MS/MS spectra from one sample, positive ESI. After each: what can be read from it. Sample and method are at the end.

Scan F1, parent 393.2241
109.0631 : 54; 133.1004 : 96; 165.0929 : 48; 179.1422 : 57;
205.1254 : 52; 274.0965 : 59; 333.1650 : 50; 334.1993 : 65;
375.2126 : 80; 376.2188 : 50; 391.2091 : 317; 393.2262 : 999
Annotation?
C20H34NaO6+; most likely C20H34O6 as [M+Na]+. No structure assigned. tR 4.9 min.

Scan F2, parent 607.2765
85.0272 : 218 C4H5O2+; 103.0380 : 470 C4H7O3+; 107.0483 : 283 C7H7O+; 127.0378 : 688 C6H7O3+;
128.0437 : 120; 133.0654 : 120 C9H9O+; 145.0494 : 999 C6H9O4+; 147.0787 : 105;
163.0597 : 264 C6H11O5+; 169.0489 : 148 C8H9O4+; 173.0593 : 210 C11H9O2+; 247.0804 : 135 C10H15O7+;
307.1667 : 166; 349.1775 : 233 C23H25O3+; 373.1751 : 181; 391.1921 : 158;
605.1979 : 126; 605.3284 : 117
What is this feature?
C31H43O12+; most likely C31H42O12 as [M+H]+. No structure assigned. tR 4.9 min.
Candidates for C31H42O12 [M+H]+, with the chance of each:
  CC(O)(CC(=O)O)CC(=O)OCC1OC(OC(CCCCc2ccc(O)cc2)CCc2ccc(O)cc2)C(O)C(O)C1O (in silico) 0.13
  something else 0.87

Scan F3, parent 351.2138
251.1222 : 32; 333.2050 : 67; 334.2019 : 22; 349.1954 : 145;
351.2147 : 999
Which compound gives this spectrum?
Ion formula probably C20H31O5+. A better scan would help confirm this. tR 5.0 min.

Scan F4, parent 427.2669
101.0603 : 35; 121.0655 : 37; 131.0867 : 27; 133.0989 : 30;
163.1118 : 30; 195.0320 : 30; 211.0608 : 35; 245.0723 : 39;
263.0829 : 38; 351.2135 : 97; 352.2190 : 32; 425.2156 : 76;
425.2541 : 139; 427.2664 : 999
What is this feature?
By mass alone: 131.0867 C10H11+, 121.0655 C8H9O+. tR 5.0 min.

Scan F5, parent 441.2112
95.0849 : 36 C7H11+; 107.0832 : 29; 125.0983 : 35; 155.1065 : 28 C9H15O2+;
157.0849 : 28 C8H13O3+; 197.0773 : 122 C8H14NaO4+; 211.0974 : 69 C11H15O4+; 231.1240 : 60 C11H19O5+;
245.1420 : 58; 253.1044 : 124 C11H18NaO5+ (C9H16O4 lost); 267.1201 : 139 C12H20NaO5+ (C8H14O4 lost); 279.1276 : 28;
421.2320 : 38; 438.2501 : 78; 438.3030 : 31; 439.1948 : 34;
439.2570 : 74; 441.2095 : 999 C20H34NaO9+ precursor
Identity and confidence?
Ion formula probably C20H34NaO9+. tR 5.2 min.

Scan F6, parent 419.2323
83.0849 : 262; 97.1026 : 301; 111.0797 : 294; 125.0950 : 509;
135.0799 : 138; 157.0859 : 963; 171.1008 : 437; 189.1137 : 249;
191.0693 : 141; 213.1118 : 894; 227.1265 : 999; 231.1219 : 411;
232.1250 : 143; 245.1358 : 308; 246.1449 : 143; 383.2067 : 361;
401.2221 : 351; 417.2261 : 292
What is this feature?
Losses from the precursor: H2O to 401.2221. By mass alone: 83.0849 C6H11+. tR 5.2 min.

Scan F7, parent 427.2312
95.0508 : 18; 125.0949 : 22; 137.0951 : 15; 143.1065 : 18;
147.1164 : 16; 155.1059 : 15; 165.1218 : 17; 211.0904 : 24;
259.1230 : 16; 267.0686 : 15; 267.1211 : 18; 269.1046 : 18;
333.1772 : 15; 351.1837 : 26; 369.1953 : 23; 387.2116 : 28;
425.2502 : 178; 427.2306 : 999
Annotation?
Composition C20H36NaO8+; not identified further. A better scan would help confirm this. tR 5.3 min.

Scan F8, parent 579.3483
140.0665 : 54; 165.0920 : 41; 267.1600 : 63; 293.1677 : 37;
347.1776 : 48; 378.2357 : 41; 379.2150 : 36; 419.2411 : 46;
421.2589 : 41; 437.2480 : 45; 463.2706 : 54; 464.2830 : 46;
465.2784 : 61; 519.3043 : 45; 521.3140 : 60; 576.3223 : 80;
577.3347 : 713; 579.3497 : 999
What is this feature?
Ion formula probably C30H52NaO9+. tR 5.3 min.

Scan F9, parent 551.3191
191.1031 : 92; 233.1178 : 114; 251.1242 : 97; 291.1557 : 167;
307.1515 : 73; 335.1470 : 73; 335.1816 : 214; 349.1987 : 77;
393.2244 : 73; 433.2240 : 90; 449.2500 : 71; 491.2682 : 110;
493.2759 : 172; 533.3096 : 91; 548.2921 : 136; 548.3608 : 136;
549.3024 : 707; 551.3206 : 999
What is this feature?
Losses from the precursor: H2O to 533.3096. Ranked ion formulas (unconfirmed): C25H47N2O11+, score 0.36. tR 5.4 min.

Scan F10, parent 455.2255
107.0849 : 12 C8H11+; 109.1014 : 10 C8H13+; 125.0952 : 66 C8H13O+; 153.0901 : 16 C9H13O2+;
171.1011 : 42 C9H15O3+; 189.1135 : 34 C9H17O4+; 211.0936 : 188 C9H16NaO4+; 212.0995 : 32;
227.1289 : 11 C12H19O4+; 245.1389 : 96 C12H21O5+; 246.1411 : 16; 267.1202 : 235 C12H20NaO5+ (C9H16O4 lost);
268.1241 : 15; 269.1255 : 13; 452.2632 : 28; 453.2532 : 22;
453.2819 : 33; 455.2246 : 999 C21H36NaO9+ precursor
What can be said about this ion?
Ion formula probably C21H36NaO9+. tR 5.4 min.

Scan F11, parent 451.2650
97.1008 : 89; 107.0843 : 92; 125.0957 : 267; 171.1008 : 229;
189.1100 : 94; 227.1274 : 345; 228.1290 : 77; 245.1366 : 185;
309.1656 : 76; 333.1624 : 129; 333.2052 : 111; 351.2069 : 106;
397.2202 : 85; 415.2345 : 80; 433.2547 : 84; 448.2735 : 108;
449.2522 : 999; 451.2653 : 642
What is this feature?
Ion formula probably C23H40NaO7+. A better scan would help confirm this. tR 5.5 min.

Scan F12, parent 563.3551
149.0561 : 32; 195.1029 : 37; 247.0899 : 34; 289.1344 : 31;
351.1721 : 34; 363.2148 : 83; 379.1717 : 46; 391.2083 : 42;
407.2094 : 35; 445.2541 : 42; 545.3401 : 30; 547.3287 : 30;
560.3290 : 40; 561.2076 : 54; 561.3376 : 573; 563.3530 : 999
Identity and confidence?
Ion formula probably C30H52NaO8+. tR 5.5 min.

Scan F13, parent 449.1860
104.0497 : 244 C7H6N+; 124.0862 : 582 C6H10N3+; 134.0596 : 554 C8H8NO+; 150.0546 : 599 C8H8NO2+;
174.1257 : 135; 186.0322 : 739 C6H8N3O2S+; 198.1298 : 141 C11H20NS+; 204.0427 : 999 C6H10N3O3S+;
205.0460 : 134; 216.1403 : 466; 217.1432 : 133; 218.1523 : 234;
225.1131 : 385; 278.1400 : 936; 279.1414 : 182; 326.1085 : 176 C18H18N2O2S+•;
447.2364 : 606; 449.1846 : 749 C21H29N4O5S+ precursor
What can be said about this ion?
C21H29N4O5S+; most likely C21H28N4O5S as [M+H]+. No structure assigned. A better scan would help confirm this. tR 5.5 min.

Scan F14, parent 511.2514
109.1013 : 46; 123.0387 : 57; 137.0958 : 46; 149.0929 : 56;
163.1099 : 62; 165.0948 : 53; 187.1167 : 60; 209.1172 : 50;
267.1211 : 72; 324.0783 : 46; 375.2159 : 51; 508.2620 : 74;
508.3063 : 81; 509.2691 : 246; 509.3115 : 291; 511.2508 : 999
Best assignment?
Ion formula probably C24H40NaO10+. A better scan would help confirm this. tR 5.6 min.

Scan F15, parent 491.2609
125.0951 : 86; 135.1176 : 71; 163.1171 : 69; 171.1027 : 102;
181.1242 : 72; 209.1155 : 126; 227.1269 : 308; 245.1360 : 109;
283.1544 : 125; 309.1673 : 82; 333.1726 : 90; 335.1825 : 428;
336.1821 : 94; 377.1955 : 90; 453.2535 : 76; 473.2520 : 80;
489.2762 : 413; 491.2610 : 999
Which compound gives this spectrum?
Losses from the precursor: H2O to 473.2520. By mass alone: 135.1176 C10H15+. tR 5.6 min.

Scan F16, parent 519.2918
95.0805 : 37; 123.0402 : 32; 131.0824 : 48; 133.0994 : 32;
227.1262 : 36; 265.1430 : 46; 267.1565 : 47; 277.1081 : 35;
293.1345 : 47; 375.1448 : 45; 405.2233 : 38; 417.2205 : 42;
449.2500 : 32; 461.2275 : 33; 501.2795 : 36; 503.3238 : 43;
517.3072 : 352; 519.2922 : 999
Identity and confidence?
Ion formula probably C27H44NaO8+. A better scan would help confirm this. tR 5.6 min.

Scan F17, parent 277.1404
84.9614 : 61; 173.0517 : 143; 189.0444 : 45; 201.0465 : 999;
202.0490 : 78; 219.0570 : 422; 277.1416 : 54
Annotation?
Composition C14H22NaO4+; not identified further. This ion alone may not settle the call. Some main peaks are unassigned, so the spectrum may be mixed. tR 5.6 min.

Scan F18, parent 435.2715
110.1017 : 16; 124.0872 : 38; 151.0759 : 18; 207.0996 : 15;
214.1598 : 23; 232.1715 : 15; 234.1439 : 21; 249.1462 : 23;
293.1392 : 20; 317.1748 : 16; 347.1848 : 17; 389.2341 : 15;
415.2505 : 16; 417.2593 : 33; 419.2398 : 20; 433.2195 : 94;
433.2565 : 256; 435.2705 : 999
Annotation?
Ion formula probably C23H40NaO6+. A better scan would help confirm this. tR 5.7 min.

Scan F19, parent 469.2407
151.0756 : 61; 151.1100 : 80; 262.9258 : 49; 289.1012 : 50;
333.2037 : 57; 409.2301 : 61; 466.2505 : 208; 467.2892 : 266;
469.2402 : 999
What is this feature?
Composition C22H38NaO9+; not identified further. A better scan would help confirm this. tR 5.7 min.

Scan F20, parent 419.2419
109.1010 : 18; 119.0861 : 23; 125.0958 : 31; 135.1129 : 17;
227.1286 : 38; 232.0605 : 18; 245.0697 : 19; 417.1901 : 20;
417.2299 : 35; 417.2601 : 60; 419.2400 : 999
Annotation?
Ion formula probably C24H35O6+. A better scan would help confirm this. tR 5.8 min.

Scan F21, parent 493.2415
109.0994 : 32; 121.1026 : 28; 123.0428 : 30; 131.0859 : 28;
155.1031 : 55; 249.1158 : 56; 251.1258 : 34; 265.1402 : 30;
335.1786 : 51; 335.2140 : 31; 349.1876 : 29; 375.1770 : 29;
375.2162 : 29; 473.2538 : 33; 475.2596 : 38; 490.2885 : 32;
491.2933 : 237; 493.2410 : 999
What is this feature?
Ion formula probably C24H38NaO9+. A better scan would help confirm this. tR 5.9 min.

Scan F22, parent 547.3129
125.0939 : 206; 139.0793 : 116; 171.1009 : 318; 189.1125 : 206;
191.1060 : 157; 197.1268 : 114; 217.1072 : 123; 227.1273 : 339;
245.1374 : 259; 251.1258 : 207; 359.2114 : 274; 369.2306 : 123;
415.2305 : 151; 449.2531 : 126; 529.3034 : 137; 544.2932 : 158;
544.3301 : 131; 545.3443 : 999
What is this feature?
Losses from the precursor: H2O to 529.3034. tR 5.9 min.

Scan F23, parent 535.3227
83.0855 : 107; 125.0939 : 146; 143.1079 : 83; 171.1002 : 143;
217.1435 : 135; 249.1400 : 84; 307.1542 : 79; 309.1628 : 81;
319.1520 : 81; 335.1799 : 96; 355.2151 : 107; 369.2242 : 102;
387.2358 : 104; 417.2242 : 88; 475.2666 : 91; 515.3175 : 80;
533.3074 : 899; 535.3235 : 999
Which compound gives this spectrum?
By mass alone: 143.1079 C8H15O2+, 83.0855 C6H11+. tR 6.0 min.

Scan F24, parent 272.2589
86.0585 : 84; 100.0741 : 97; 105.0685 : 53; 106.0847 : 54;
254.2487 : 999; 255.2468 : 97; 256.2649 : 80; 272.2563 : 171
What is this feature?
Losses from the precursor: H2O to 254.2487. Ranked ion formulas (unconfirmed): C16H34NO2+, score 0.92. Top candidate: [M+H]+ of C16H33NO2. tR 6.0 min.

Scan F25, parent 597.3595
171.0985 : 67 C7H16NaO3+; 200.9527 : 68; 211.0968 : 158 C11H15O4+; 227.1276 : 96 C12H19O4+;
267.1213 : 62; 293.1729 : 75; 351.2122 : 62 C18H32NaO5+; 353.2278 : 106 C18H34NaO5+;
379.2032 : 75; 409.1840 : 229 C19H30NaO8+ (C11H24O2 lost); 409.2564 : 127; 423.2016 : 449 C20H32NaO8+ (C10H22O2 lost);
424.2049 : 82; 538.3026 : 66; 594.3297 : 222; 595.2661 : 65;
595.3475 : 452; 597.3605 : 999 C30H54NaO10+ precursor
Which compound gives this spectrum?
Ion formula probably C30H54NaO10+. tR 6.0 min.

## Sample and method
Species: Homo sapiens
Acquired on: maXis
Study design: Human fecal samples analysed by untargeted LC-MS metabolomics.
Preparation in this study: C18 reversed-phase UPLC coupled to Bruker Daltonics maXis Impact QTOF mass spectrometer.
Method: C18 reversed-phase UPLC, Bruker maXis Impact QTOF
Material: feces
Data set: ONR - Human- QTOF
Accession: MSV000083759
